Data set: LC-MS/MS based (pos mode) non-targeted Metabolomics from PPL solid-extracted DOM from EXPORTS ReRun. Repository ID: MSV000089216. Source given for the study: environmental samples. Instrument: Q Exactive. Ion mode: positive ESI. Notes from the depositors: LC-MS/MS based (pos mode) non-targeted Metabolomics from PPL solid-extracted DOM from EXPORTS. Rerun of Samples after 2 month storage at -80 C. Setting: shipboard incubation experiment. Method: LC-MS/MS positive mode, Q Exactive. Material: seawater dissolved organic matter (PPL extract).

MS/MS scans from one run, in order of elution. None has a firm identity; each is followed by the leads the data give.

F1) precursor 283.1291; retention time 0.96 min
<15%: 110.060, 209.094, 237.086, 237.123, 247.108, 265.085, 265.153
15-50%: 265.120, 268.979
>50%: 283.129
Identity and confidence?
Likely formula C13H18N2O5 ([M+H]+, ion C13H19N2O5+). (p = 0.81).
Fragment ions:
283.129 C13H19N2O5+ (precursor)
265.120 C13H17N2O4+ (loss of H2O)
247.108 C13H15N2O3+ (loss of 2 H2O)
237.123 C12H17N2O3+ (loss of CH2O2)
110.060 C6H8NO+
Chance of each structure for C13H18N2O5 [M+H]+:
0.09 O=C1COCCN1c1ccc(NCC(O)CO)c(O)c1 (in silico)
0.03 O=C1COCCN1c1ccc(NCC(O)CO)cc1O (in silico)
0.88 none of these

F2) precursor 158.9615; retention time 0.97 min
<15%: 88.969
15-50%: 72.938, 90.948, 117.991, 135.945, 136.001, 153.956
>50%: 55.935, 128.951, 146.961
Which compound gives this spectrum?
Reads as inorganic or metal-containing ion. (p = 0.80)

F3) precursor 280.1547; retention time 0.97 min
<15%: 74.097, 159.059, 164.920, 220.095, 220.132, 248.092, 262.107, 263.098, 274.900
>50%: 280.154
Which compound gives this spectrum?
Tentative composition C15H22NO4+.

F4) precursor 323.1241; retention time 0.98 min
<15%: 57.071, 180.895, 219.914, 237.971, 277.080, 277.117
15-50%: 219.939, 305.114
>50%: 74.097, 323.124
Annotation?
Tentative composition C15H19N2O6+. (p = 0.64).
Fragment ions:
323.124 C15H19N2O6+ (precursor)
305.114 C15H17N2O5+ (loss of H2O)
74.097 C4H12N+
57.071 C4H9+

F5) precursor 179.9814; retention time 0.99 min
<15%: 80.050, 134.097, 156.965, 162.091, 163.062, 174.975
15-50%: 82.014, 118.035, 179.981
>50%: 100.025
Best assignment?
Neutral losses: SO3 to 100.025.

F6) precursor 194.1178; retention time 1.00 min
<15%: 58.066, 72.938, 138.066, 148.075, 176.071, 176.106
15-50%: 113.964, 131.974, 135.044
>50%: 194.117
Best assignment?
[M]+ of C11H16NO2; best candidate, uncertain: (4-carboxyphenyl)methyl-trimethylazanium, C[N+](C)(C)Cc1ccc(C(=O)O)cc1.

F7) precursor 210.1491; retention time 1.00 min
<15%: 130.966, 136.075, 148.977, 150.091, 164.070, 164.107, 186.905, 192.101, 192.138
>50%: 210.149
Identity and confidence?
Tentative composition C12H20NO2+.

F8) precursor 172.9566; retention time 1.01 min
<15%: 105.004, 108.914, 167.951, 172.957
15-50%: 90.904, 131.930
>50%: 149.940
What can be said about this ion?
Reads as inorganic or metal-containing ion. (p = 0.80)

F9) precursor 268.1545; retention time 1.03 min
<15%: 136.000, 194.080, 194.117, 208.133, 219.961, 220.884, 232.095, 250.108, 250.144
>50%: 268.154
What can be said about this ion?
Composition C14H22NO4+; not identified further.

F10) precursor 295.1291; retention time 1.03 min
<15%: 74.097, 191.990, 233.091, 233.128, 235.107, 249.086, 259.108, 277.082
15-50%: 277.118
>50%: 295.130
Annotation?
Tentative composition C14H19N2O5+. (p = 0.77).
Fragment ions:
295.130 C14H19N2O5+ (precursor)
277.118 C14H17N2O4+ (loss of H2O)
259.108 C14H15N2O3+ (loss of 2 H2O)
233.128 C13H17N2O2+ (loss of CH2O3)
74.097 C4H12N+

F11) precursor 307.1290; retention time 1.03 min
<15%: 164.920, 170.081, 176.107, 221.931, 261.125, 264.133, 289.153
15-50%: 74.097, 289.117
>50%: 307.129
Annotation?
Tentative composition C15H19N2O5+. A better scan would help confirm this. (p = 0.79).
Fragment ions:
307.129 C15H19N2O5+ (precursor)
261.125 C14H17N2O3+ (loss of CH2O2)
176.107 C11H14NO+
170.081 C8H12NO3+
74.097 C4H12N+

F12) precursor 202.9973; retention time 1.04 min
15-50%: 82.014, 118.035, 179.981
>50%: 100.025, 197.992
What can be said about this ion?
Reads as magnesium adduct ion (MgC4H7N2O4S+). (p = 0.50)

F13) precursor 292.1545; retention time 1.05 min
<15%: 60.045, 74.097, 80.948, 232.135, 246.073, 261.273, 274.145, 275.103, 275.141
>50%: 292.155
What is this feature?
Likely formula C16H21NO4 ([M+H]+, ion C16H22NO4+). (p = 0.79).
Fragment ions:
292.155 C16H22NO4+ (precursor)
274.145 C16H20NO3+ (loss of H2O)
232.135 C14H18NO2+ (loss of C2H4O2)
74.097 C4H12N+
60.045 C2H6NO+

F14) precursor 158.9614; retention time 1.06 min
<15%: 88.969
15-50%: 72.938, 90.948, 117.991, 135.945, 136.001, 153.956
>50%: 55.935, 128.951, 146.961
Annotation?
Reads as inorganic or metal-containing ion. (p = 0.80)

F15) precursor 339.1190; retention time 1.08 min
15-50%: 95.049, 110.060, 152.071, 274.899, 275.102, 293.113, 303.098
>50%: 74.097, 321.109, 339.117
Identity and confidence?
Tentative composition C15H19N2O7+. A better scan would help confirm this. (p = 0.83).
Fragment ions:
339.117 C15H19N2O7+ (precursor)
321.109 C15H17N2O6+ (loss of H2O)
303.098 C15H15N2O5+ (loss of 2 H2O)
293.113 C14H17N2O5+ (loss of CH2O2)
152.071 C8H10NO2+
110.060 C6H8NO+
95.049 C6H7O+
74.097 C4H12N+
Chance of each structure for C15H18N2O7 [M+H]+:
0.10 COc1cc(N2C(=O)NC(CCC(=O)O)C2=O)cc(OC)c1OC
0.90 none of these

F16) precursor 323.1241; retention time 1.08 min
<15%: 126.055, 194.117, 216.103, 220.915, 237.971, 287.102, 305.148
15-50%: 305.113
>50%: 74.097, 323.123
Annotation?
Tentative composition C15H19N2O6+.

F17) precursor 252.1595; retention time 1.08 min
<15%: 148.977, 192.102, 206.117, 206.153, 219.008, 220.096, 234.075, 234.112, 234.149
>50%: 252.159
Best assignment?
Tentative composition C14H22NO3+.

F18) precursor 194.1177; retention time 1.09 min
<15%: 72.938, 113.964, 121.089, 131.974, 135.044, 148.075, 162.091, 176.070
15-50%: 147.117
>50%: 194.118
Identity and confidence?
Composition C11H16NO2+; not identified further.

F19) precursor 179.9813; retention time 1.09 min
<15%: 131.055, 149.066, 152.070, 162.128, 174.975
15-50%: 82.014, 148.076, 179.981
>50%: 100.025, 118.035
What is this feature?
Neutral losses: SO3 to 100.025.

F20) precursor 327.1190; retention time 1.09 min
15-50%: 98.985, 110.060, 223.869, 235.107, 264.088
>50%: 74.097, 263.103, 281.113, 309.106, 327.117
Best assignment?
Tentative composition C14H19N2O7+. A better scan would help confirm this.

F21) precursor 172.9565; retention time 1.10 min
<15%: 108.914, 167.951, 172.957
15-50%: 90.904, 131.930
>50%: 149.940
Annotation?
Reads as inorganic or metal-containing ion. (p = 0.80)

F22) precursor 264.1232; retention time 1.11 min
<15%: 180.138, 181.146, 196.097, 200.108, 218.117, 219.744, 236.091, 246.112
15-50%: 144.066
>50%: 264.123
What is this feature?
Likely formula C14H17NO4 ([M+H]+, ion C14H18NO4+). (p = 0.73).
Fragment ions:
264.123 C14H18NO4+ (precursor)
200.108 C13H14NO+ (loss of CH2O2 + H2O)
196.097 C10H14NO3+ (loss of C4H4O)
180.138 C11H18NO+ (loss of C3O3)
144.066 C6H10NO3+

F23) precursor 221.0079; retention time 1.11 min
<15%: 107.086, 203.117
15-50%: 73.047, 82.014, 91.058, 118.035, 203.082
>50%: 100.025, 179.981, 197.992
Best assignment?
Unknown.

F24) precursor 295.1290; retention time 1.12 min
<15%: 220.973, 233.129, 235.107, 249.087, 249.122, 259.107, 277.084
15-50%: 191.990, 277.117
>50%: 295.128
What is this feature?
Likely formula C14H18N2O5 ([M+H]+, ion C14H19N2O5+).

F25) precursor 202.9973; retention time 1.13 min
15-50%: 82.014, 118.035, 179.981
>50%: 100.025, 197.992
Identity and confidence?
Reads as magnesium adduct ion (MgC4H7N2O4S+). (p = 0.50)

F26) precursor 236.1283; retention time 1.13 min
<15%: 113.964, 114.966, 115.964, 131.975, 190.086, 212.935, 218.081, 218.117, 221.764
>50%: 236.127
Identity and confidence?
Tentative composition C13H18NO3+.

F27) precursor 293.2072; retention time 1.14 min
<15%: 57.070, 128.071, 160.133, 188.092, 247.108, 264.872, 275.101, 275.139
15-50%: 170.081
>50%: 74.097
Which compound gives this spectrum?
Tentative composition C13H29N2O5+. Another ion of the same compound would help confirm this. (p = 0.68).
Fragment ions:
160.133 C8H18NO2+
128.071 C6H10NO2+
74.097 C4H12N+
57.070 C4H9+

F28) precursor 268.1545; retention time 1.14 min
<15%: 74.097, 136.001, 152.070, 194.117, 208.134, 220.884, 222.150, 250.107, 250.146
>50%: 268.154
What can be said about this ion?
Composition C14H22NO4+; not identified further. A better scan would help confirm this.

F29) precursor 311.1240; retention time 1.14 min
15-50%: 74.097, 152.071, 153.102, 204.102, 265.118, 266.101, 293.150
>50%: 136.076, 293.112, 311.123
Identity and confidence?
Tentative composition C14H19N2O6+. (p = 0.73).
Fragment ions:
311.123 C14H19N2O6+ (precursor)
265.118 C13H17N2O4+ (loss of CH2O2)
204.102 C12H14NO2+
153.102 C8H13N2O+
152.071 C8H10NO2+
136.076 C8H10NO+
74.097 C4H12N+
Chance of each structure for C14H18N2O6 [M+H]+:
0.17 3-formyl-tyrosinyl-threonine, CC(O)C(NC(=O)C(N)Cc1ccc(O)c(C=O)c1)C(=O)O
0.83 none of these

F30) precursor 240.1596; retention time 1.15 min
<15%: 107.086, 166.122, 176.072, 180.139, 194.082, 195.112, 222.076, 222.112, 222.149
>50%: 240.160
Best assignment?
Composition C13H22NO3+; not identified further. A better scan would help confirm this. (p = 0.96).
Fragment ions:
240.160 C13H22NO3+ (precursor)
222.149 C13H20NO2+ (loss of H2O)
180.139 C11H18NO+ (loss of C2H4O2)
166.122 C10H16NO+ (loss of C3H6O2)
107.086 C8H11+

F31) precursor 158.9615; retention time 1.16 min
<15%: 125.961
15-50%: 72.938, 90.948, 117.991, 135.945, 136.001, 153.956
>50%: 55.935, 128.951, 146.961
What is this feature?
Reads as inorganic or metal-containing ion. (p = 0.80)

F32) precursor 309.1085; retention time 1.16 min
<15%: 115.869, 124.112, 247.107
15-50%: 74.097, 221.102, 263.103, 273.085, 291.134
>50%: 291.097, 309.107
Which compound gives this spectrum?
Neutral losses: CH2O2 to 263.103. Low-mass fragments fit 124.112 C8H14N+, 74.097 C4H12N+.

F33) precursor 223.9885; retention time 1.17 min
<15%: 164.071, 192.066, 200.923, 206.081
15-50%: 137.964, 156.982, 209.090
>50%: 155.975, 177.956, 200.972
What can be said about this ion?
Reads as inorganic or metal-containing ion. (p = 0.80)

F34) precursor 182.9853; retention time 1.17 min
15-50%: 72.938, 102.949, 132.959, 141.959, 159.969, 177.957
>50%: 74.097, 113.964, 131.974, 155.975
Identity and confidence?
Reads as inorganic or metal-containing ion. (p = 0.80)
